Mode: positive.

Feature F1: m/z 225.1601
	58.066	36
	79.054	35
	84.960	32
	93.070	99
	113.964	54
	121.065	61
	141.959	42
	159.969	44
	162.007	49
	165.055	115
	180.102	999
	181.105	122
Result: Likely formula C12H20N2O2 ([M+H]+, ion C12H21N2O2+). (p = 0.87). Elutes at 141 s.
Peaks: 180.102 = C10H14NO2+ (loss of C2H7N); 121.065 = C8H9O+ (loss of C4H12N2O); 93.070 = C7H9+ (loss of C5H12N2O2)
Possible structures for C12H20N2O2 [M+H]+ (probability): 2,5-bis[(dimethylamino)methyl]benzene-1,4-diol, CN(C)Cc1cc(O)c(CN(C)C)cc1O (0.11); not listed (0.89)

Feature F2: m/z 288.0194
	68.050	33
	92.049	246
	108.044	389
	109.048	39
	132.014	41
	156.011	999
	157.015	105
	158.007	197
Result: [M+H]+ of C10H10ClN3O3S; best candidate, uncertain: Cc1onc(NS(=O)(=O)c2ccc(N)cc2)c1Cl. (p = 0.67). Elutes at 144 s.
Peaks: 156.011 = C6H6NO2S+ (loss of C4H5ClN2O); 108.044 = C6H6NO+ (loss of C4H5ClN2O2S); 92.049 = C6H6N+ (loss of C4H5ClN2O3S)
Possible structures for C10H10ClN3O3S [M+H]+ (probability): Cc1onc(NS(=O)(=O)c2ccc(N)cc2)c1Cl (0.67); not listed (0.33)

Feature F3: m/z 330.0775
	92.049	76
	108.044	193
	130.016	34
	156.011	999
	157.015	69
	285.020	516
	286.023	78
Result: Precursor loses C2H7N to 285.020. Formula candidates: C14H18Cl2N3O2+, score 0.17. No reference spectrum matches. Elutes at 145 s.

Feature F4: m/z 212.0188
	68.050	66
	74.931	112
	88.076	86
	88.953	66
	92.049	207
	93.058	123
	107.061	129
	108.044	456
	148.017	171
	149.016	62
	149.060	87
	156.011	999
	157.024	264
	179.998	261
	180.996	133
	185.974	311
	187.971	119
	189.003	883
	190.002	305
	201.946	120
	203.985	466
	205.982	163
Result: Likely iron adduct ion: FeC8H14NS+. (p = 0.88). Elutes at 145 s.

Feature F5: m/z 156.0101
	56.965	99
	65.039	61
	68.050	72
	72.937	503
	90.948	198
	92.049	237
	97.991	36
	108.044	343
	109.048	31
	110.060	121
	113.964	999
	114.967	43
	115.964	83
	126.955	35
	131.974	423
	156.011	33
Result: Reads as inorganic or metal-containing ion. (p = 0.80). Elutes at 147 s.

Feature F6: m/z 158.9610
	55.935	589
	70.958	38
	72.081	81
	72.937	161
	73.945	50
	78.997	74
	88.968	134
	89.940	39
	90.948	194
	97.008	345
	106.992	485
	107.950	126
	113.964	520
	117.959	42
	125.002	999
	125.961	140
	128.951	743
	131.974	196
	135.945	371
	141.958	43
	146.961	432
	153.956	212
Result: Reads as inorganic or metal-containing ion. (p = 0.80). Elutes at 147 s.

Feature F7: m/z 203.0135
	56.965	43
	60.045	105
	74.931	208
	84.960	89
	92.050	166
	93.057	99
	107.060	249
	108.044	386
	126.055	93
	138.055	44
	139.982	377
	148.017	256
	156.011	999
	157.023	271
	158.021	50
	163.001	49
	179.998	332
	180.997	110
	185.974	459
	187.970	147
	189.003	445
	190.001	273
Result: No formula scored well. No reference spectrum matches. Elutes at 148 s.

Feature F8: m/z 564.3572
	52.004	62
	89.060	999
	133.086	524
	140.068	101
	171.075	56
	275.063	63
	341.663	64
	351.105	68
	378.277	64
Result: [M+NH4]+ of C24H50O13; probably dodecaethylene glycol, OCCOCCOCCOCCOCCOCCOCCOCCOCCOCCOCCOCCO or a near isomer. Likely class: Organooxygen compounds. (p = 0.71). Elutes at 149 s.
Peaks: 133.086 = C6H13O3+; 89.060 = C4H9O2+
Possible structures for C24H50O13 [M+NH4]+ (probability): dodecaethylene glycol, OCCOCCOCCOCCOCCOCCOCCOCCOCCOCCOCCOCCO (0.43); COC(COCCOCCOCCOCCOCCOCCOCCOCCOCCOCCO)OC (0.04); OCCOCCOCCOCCOCCOCCCCOCCOCCOCCOCCOCCOO (0.03); not listed (0.50)

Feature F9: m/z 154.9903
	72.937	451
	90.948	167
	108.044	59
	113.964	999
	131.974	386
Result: Reads as inorganic or metal-containing ion. (p = 0.80). Elutes at 150 s.

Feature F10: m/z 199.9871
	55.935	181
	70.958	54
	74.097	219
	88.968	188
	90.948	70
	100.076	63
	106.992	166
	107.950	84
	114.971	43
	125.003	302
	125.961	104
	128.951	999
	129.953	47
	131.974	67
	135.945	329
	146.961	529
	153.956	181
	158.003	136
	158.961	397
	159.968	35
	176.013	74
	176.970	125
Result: Reads as inorganic or metal-containing ion. (p = 0.80). Elutes at 151 s.

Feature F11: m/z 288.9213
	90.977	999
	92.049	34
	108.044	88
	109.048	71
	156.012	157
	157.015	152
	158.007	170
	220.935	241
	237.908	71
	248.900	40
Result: Reads as inorganic or metal-containing ion. This scan alone may not settle the call. (p = 0.78). Elutes at 152 s.

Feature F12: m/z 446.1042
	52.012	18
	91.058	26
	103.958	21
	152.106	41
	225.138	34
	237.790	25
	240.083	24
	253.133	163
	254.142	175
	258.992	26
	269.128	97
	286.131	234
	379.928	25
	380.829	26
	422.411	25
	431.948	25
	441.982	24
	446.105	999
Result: Tentative composition C23H19F3NO3S+. Another ion of the same compound would help confirm this. Elutes at 153 s.

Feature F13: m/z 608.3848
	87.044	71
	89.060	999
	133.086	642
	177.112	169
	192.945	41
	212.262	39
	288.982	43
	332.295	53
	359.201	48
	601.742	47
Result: [M+NH4]+ of C26H54O14; best candidate, uncertain: HO-PEG13-OH, OCCOCCOCCOCCOCCOCCOCCOCCOCCOCCOCCOCCOCCO. Likely class: Organooxygen compounds. (p = 0.66). Elutes at 153 s.
Peaks: 332.295 = C22H38NO+; 177.112 = C8H17O4+; 133.086 = C6H13O3+; 89.060 = C4H9O2+; 87.044 = C4H7O2+
Possible structures for C26H54O14 [M+NH4]+ (probability): HO-PEG13-OH, OCCOCCOCCOCCOCCOCCOCCOCCOCCOCCOCCOCCOCCO (0.66); not listed (0.34)

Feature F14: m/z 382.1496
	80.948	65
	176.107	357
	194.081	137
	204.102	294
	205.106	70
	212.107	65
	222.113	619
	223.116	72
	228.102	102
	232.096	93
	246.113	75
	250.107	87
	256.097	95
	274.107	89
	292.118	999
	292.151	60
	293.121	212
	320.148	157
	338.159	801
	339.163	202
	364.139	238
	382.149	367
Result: Likely formula C18H23NO8 ([M+H]+, ion C18H24NO8+). (p = 0.87). Elutes at 155 s.
Peaks: 382.149 = C18H24NO8+ (precursor); 364.139 = C18H22NO7+ (loss of H2O); 338.159 = C17H24NO6+ (loss of CO2); 320.148 = C17H22NO5+ (loss of CH2O3); 292.118 = C15H18NO5+ (loss of C3H6O3); 274.107 = C15H16NO4+ (loss of C3H8O4); 256.097 = C15H14NO3+ (loss of C3H10O5); 250.107 = C13H16NO4+ (loss of C5H8O4); 246.113 = C14H16NO3+ (loss of C4H8O5); 232.096 = C13H14NO3+ (loss of C5H10O5); 228.102 = C14H14NO2+ (loss of C4H10O6); 222.113 = C12H16NO3+ (loss of C6H8O5); 212.107 = C14H14NO+ (loss of C4H10O7); 204.102 = C12H14NO2+ (loss of C6H10O6); 194.081 = C10H12NO3+ (loss of C8H12O5); 176.107 = C11H14NO+

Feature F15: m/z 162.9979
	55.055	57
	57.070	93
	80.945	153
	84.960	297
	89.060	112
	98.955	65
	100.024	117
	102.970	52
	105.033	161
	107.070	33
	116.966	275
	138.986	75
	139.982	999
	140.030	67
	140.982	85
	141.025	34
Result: Reads as inorganic or metal-containing ion. (p = 0.80). Elutes at 156 s.

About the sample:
Species: Mus musculus
MS platform: Q Exactive
Strain: C57BL/6N
Material: feces
Method: C18 UHPLC, Q Exactive, positive mode
Run type: standard
Data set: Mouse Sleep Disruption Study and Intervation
Keywords: Sleep Disruption
